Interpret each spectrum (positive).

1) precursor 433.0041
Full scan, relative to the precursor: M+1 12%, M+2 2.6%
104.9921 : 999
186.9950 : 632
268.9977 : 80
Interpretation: Likely salt cluster ion: C10H15O10Na6+. Estimated probability 0.87. It comes off at 72 s.

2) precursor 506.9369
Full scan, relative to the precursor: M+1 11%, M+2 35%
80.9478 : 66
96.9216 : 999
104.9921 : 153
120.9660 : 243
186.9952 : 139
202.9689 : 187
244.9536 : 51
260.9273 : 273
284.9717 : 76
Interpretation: Reads as inorganic or metal-containing ion. Estimated probability 0.80. It comes off at 69 s.

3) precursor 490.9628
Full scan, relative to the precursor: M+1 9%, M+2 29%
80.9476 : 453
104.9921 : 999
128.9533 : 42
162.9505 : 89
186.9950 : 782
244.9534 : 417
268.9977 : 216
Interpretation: Likely salt cluster ion: C10H15O10ClNa7+. Estimated probability 0.83. It comes off at 72 s.

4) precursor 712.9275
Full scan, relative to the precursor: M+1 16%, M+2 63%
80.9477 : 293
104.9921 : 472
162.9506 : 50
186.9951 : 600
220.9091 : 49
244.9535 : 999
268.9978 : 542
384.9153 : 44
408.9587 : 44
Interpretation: Likely salt cluster ion: C14H21O14Cl2Na10+. Estimated probability 0.88. It comes off at 69 s.

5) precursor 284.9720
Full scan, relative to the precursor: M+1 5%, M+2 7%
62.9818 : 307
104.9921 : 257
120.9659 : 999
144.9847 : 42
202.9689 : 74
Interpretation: Reads as inorganic or metal-containing ion. Estimated probability 0.80. It comes off at 73 s.

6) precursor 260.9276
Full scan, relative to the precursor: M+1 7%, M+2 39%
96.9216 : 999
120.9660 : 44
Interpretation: Reads as inorganic or metal-containing ion. Estimated probability 0.80. It comes off at 73 s.

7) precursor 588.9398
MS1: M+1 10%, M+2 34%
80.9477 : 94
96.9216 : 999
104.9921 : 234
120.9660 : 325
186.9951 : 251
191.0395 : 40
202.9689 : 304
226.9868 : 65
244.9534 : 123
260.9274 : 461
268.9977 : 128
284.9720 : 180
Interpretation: Reads as inorganic or metal-containing ion. Estimated probability 0.80. It comes off at 70 s.

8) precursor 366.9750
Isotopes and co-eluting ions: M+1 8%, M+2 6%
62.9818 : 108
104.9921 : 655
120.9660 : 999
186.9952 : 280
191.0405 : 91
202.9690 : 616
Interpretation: Likely salt cluster ion: C6H12O10PNa4+. Estimated probability 0.93. It comes off at 71 s.

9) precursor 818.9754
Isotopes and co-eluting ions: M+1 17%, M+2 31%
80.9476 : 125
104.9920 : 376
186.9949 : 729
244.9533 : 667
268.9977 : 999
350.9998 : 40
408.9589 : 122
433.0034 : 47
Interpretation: Likely salt cluster ion: C18H27O18ClNa11+. Estimated probability 0.75. It comes off at 68 s.

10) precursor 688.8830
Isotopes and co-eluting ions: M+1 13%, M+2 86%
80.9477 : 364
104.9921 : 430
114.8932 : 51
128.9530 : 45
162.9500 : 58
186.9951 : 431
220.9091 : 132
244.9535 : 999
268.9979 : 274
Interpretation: Reads as inorganic or metal-containing ion. Estimated probability 0.80. It comes off at 69 s.

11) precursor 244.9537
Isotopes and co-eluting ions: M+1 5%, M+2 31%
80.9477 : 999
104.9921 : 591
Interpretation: Reads as inorganic or metal-containing ion. Estimated probability 0.80. It comes off at 71 s.

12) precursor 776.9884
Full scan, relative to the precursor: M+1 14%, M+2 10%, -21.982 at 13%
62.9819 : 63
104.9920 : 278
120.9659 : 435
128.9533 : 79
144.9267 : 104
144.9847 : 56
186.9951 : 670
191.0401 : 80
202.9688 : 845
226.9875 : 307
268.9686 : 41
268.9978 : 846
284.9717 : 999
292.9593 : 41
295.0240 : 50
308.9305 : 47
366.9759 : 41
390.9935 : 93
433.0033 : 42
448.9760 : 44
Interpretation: Likely salt cluster ion: C16H27O20PNa9+. Estimated probability 0.59. It comes off at 72 s.

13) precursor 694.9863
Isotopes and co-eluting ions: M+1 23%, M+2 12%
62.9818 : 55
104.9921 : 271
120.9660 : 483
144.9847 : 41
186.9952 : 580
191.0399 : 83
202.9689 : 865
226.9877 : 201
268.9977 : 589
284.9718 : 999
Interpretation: Reads as inorganic or metal-containing ion. Estimated probability 0.80. It comes off at 70 s.

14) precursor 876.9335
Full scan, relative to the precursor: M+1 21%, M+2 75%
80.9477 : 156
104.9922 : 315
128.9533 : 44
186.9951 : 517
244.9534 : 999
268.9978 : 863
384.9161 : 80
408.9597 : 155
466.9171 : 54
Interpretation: Likely salt cluster ion: C18H27O18Cl2Na12+. Estimated probability 0.88. It comes off at 70 s.

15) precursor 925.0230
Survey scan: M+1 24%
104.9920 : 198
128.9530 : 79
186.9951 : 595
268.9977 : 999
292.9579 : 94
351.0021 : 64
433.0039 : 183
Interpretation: Likely salt cluster ion: C22H33O22Na12+. Estimated probability 0.71. It comes off at 72 s.

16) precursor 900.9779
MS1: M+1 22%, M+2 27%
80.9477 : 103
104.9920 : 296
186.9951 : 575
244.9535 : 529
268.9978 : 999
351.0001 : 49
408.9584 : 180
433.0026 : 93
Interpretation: Likely salt cluster ion: C20H30O20ClNa12+. Estimated probability 0.88. It comes off at 69 s.

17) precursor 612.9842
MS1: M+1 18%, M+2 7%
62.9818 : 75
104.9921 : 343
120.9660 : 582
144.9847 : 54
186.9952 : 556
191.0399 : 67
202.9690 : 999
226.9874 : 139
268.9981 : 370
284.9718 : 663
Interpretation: Reads as inorganic or metal-containing ion. Estimated probability 0.80. It comes off at 69 s.

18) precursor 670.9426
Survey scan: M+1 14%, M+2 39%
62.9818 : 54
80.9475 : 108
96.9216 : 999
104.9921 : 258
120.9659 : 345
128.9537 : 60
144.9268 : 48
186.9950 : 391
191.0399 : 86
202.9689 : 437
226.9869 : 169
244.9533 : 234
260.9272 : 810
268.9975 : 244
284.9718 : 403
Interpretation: Reads as inorganic or metal-containing ion. Estimated probability 0.80. It comes off at 71 s.

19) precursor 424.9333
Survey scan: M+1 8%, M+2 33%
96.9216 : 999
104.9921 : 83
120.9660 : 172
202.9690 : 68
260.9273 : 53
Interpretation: Reads as inorganic or metal-containing ion. Estimated probability 0.80. It comes off at 70 s.

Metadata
Sample origin: Homo sapiens
Instrument: Thermo Q Exactive Orbitrap
Strain: A549
Material: lung cancer cells
Time: 24 hours
Method: reversed phase C18, positive mode
Genotype: wild type
Sample metadata: treatment: 10pc FBS and [U-13C6] glucose
Project: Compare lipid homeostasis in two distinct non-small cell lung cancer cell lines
